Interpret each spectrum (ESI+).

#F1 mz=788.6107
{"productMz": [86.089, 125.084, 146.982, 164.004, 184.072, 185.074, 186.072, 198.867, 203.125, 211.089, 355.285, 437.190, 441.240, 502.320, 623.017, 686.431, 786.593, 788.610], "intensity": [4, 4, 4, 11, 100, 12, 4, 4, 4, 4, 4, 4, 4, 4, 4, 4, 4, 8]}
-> Likely the lipid PC 36:1 (C44H86NO8P, [M+H]+). tR 749 s.

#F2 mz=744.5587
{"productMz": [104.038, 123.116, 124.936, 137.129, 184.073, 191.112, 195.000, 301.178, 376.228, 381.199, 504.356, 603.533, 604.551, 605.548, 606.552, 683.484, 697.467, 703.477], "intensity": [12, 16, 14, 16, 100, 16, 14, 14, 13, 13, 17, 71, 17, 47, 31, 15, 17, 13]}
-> Tentative composition C41H79NO8P+. A better scan would help confirm this. tR 720 s.

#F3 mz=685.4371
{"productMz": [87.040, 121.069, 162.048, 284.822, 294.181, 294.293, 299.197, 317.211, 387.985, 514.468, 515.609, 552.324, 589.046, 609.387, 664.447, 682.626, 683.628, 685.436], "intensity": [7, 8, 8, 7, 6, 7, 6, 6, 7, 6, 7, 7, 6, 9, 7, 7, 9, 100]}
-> Ion formula C42H63NaO4P+; adduct and structure open. This ion alone may not settle the call. tR 778 s.

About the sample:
MS platform: maXis
Preparation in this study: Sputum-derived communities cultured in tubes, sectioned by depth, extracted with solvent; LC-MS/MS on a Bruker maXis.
Run type: standard
Title: 3D WinCF Tubes
